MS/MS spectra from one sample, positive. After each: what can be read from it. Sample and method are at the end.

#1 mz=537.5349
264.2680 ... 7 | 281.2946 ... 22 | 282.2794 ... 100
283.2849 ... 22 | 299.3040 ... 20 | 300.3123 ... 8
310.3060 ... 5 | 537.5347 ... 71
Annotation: [M+H]+ of C34H68N2O2; a weak lead is N-[2-(hexadecanoylamino)ethyl]hexadecanamide, CCCCCCCCCCCCCCCC(=O)NCCNC(=O)CCCCCCCCCCCCCCC or something close to it. Likely class: Fatty Acyls. Confidence 0.65. Eluted at 667 s.
Peak assignments: 264.2680: C18H34N+; 281.2946: C18H37N2+; 282.2794: C18H36NO+; 299.3040: C18H39N2O+; 537.5347: C34H69N2O2+ (precursor)
Structure candidates for C34H68N2O2 [M+H]+, most likely first: 65% N-[2-(hexadecanoylamino)ethyl]hexadecanamide, CCCCCCCCCCCCCCCC(=O)NCCNC(=O)CCCCCCCCCCCCCCC; 35% not listed

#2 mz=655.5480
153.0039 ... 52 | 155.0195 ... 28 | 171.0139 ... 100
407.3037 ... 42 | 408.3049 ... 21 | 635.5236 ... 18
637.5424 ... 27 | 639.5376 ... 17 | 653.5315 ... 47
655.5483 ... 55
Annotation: No confident match or formula. Eluted at 685 s.

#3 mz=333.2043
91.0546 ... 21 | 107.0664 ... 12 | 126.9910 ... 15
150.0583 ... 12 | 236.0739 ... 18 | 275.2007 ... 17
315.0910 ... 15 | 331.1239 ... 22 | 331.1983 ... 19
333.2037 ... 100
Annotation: By mass alone: 91.0546 C7H7+. Often a marker: 91.0546 (benzyl or tropylium); isomers are possible. Eluted at 711 s.

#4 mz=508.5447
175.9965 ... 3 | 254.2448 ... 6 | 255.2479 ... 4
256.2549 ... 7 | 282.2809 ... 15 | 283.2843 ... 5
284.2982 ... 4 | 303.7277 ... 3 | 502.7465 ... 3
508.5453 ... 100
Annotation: Best ion formula, uncertain: C34H70NO+. Eluted at 712 s.

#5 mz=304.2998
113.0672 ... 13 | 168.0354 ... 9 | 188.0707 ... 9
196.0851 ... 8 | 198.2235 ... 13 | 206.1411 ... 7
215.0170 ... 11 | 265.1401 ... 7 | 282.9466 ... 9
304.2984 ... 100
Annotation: Best ion formula, uncertain: C21H38N+. A better scan would help confirm this. Eluted at 713 s.

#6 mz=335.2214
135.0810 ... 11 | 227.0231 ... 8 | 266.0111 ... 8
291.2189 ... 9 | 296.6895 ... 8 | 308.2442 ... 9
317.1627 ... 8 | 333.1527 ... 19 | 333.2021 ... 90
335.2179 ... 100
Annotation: Best ion formula, uncertain: C20H31O4+. Eluted at 715 s.

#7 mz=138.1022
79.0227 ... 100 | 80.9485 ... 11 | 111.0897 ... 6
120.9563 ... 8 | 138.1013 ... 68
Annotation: Best ion formula, uncertain: C7H12N3+. A better scan would help confirm this. Eluted at 739 s.

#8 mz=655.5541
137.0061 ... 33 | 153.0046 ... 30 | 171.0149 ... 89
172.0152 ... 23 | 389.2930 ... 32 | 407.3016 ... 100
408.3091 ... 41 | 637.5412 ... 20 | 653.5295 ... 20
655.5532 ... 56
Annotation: Neutral losses: H2O to 637.5412. Eluted at 746 s.

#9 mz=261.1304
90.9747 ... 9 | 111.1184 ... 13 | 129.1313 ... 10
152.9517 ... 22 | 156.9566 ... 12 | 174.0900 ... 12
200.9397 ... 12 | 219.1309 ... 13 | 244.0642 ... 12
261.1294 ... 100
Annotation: Unknown. Eluted at 749 s.

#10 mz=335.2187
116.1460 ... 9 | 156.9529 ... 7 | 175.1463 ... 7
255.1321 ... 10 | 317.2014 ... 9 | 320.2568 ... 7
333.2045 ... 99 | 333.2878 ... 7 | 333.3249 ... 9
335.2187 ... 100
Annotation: Ion C18H32NaO4+, likely [M+Na]+ of C18H32O4; structure open. Eluted at 769 s.

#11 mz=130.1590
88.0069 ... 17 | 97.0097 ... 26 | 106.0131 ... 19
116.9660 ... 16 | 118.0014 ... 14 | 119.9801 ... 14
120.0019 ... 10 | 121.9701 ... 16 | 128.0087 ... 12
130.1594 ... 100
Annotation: Best ion formula, uncertain: C8H20N+. Some main peaks are unassigned, so the spectrum may be mixed. Eluted at 791 s.

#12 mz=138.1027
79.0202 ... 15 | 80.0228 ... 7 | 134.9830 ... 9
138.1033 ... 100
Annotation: Best ion formula, uncertain: C7H12N3+. A better scan would help confirm this. Eluted at 799 s.

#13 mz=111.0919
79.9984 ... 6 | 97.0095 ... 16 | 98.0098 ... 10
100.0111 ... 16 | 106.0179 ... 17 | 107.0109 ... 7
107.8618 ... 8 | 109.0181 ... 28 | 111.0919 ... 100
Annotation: Best ion formula, uncertain: C6H11N2+. The call may need more than this one scan. Eluted at 802 s.

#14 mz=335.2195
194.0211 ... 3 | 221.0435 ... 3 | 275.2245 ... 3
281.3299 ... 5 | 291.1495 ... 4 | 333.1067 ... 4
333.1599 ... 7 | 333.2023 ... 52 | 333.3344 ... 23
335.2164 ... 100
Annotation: Best ion formula, uncertain: C18H32NaO4+. Eluted at 811 s.

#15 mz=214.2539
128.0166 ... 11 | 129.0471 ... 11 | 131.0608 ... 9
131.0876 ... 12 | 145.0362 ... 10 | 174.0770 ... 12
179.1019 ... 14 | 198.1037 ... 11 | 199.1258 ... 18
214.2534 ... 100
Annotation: Best ion formula, uncertain: C14H32N+. A better scan would help confirm this. Eluted at 812 s.

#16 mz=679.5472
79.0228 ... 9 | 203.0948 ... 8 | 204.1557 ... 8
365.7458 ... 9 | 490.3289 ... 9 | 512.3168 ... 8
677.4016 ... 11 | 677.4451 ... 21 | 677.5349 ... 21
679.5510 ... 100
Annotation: No annotation. Eluted at 814 s.

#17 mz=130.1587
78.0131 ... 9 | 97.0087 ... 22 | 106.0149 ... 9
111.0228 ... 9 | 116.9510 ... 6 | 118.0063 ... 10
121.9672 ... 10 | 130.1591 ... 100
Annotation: Best ion formula, uncertain: C8H20N+. Eluted at 829 s.

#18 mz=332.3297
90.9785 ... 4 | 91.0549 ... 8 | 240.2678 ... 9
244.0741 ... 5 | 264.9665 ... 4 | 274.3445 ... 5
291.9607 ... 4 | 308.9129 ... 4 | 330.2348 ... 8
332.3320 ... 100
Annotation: Benzyl-dimethyl-tetradecylammonium, CCCCCCCCCCCCCC[N+](C)(C)Cc1ccccc1 or a close isomer (C23H42N, [M]+). Eluted at 830 s.

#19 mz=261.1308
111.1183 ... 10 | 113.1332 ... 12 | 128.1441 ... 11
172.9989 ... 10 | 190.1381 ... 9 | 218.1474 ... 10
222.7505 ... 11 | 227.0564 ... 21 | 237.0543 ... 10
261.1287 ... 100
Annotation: No confident match or formula. Eluted at 830 s.

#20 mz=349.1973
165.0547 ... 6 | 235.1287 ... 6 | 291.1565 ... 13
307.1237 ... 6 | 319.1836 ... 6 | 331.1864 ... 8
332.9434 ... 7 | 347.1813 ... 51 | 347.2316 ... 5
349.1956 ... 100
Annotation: Neutral losses: H2O to 331.1864. Ranked ion formulas (unconfirmed): C15H29N2O7+, score 0.63. Top candidate: [M+H]+ of C15H28N2O7. If C15H29N2O7+: fragments: 331.1864 C15H27N2O6+, 319.1836 C14H27N2O6+, 235.1287 C9H19N2O5+, 165.0547 C9H9O3+. Eluted at 850 s.

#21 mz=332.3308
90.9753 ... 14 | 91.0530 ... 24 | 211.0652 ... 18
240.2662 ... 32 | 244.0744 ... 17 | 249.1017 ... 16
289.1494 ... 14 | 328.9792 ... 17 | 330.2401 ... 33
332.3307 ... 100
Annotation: Ion formula C23H42N+; adduct and structure open. Eluted at 852 s.

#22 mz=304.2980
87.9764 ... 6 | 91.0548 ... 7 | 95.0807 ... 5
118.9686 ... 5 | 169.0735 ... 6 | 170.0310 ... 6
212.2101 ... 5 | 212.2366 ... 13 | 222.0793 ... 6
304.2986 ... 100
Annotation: Benzododecinium, CCCCCCCCCCCC[N+](C)(C)Cc1ccccc1 or a close isomer (C21H38N, [M]+). Eluted at 864 s.

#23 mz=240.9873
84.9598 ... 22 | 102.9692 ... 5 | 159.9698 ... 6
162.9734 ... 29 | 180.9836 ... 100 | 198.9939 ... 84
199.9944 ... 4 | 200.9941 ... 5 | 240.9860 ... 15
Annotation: Likely inorganic or metal-containing ion. Confidence 0.80. Eluted at 894 s.

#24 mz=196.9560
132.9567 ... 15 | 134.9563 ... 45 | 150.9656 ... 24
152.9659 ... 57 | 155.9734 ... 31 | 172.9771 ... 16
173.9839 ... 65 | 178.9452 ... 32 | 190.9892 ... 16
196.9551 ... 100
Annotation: Likely inorganic or metal-containing ion. Confidence 0.80. Eluted at 895 s.

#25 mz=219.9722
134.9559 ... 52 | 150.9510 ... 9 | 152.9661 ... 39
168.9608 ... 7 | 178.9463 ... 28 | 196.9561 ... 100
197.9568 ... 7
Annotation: Probably not a sample metabolite as such: iron adduct ion, FeC5H10NO3S+. Confidence 0.83. Eluted at 895 s.

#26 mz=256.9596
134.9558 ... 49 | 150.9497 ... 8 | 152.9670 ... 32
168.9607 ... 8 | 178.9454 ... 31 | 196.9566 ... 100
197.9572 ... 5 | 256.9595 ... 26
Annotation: Likely inorganic or metal-containing ion. Confidence 0.80. Eluted at 896 s.

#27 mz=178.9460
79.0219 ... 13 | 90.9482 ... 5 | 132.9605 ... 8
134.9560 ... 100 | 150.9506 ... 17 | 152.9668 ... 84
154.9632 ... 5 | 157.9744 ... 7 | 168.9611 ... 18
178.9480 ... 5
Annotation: Likely inorganic or metal-containing ion. Confidence 0.80. Eluted at 898 s.

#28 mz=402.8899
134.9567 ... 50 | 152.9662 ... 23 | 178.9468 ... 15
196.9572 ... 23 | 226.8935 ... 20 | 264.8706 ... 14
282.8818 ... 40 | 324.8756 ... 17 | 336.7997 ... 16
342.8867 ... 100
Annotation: Likely inorganic or metal-containing ion. Confidence 0.80. Eluted at 898 s.

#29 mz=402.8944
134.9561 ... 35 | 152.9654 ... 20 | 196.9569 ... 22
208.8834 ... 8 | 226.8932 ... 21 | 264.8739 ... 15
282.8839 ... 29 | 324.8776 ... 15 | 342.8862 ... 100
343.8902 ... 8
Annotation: Likely inorganic or metal-containing ion. Confidence 0.80. Eluted at 899 s.

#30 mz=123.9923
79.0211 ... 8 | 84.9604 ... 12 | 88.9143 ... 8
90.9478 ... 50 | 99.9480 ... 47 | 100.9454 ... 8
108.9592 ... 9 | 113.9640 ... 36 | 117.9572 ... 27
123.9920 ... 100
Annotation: Likely inorganic or metal-containing ion. Confidence 0.80. Eluted at 900 s.

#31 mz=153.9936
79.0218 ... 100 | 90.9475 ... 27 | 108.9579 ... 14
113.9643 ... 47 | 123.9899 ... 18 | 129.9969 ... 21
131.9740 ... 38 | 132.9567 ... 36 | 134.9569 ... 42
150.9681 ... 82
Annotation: Likely inorganic or metal-containing ion. Confidence 0.80. Eluted at 900 s.

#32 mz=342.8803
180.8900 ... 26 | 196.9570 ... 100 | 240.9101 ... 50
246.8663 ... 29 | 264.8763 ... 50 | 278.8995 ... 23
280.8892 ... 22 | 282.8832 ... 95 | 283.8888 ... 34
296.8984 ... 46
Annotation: Unassigned. Eluted at 900 s.

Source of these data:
Mass spectrometer: maXis
Run type: blank
Data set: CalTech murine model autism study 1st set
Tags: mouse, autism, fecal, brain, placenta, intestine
